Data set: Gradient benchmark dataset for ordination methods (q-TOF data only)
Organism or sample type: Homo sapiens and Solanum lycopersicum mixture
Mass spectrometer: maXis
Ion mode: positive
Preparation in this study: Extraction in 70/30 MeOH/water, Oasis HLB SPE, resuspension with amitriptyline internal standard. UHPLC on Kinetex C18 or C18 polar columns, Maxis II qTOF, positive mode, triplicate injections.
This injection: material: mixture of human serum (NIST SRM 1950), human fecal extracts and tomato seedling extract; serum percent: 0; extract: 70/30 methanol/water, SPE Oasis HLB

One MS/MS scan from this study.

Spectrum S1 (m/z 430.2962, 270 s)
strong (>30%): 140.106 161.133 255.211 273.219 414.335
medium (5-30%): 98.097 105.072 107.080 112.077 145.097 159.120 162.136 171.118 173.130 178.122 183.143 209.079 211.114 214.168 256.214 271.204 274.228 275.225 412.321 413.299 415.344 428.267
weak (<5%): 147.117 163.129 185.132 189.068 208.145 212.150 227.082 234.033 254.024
Best ion formula, uncertain: C26H40NO4+.
